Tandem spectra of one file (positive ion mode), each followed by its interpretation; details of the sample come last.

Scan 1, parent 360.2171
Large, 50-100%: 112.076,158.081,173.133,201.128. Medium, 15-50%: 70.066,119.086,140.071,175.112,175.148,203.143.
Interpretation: Fragments with one fitting formula: 119.086 C9H11+, 112.076 C6H10NO+, 70.066 C4H8N+. Formula: undetermined. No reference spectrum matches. RT 36.1 min.

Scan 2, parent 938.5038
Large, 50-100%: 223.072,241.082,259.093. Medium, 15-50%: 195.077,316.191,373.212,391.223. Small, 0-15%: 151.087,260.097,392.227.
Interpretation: Formula: undetermined. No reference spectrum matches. RT 36.2 min.

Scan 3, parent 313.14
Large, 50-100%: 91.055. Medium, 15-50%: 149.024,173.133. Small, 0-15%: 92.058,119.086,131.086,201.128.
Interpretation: Fragments with one fitting formula: 119.086 C9H11+, 91.055 C7H7+. Formula: undetermined. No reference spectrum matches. RT 36.2 min.

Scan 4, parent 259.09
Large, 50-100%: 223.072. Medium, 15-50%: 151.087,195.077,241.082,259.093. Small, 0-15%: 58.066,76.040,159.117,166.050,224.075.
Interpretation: Fragments with one fitting formula: 159.117 C12H15+, 76.040 C2H6NO2+, 58.066 C3H8N+. Formula: undetermined. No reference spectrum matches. RT 36.2 min.

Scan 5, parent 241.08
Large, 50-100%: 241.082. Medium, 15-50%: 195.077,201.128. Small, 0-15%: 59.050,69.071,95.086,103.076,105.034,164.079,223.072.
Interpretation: Fragments with one fitting formula: 103.076 C5H11O2+, 59.050 C3H7O+. Formula: undetermined. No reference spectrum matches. RT 36.2 min.

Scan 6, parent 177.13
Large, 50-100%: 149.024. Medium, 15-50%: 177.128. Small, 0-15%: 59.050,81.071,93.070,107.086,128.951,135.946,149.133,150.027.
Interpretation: Fragments with one fitting formula: 93.070 C7H9+, 59.050 C3H7O+. Formula: undetermined. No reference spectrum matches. RT 36.2 min.

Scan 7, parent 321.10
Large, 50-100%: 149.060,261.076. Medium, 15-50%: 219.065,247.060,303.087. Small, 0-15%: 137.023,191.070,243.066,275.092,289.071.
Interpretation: Formula: undetermined. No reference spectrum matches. RT 36.2 min.

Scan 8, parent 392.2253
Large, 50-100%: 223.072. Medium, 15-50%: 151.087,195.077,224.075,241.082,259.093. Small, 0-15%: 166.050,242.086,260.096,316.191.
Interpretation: Formula: undetermined. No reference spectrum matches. RT 36.2 min.

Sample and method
Organism: Aspergillus aculeatus
Acquired on: Q Exactive
Data set: FAC-MS A terreus
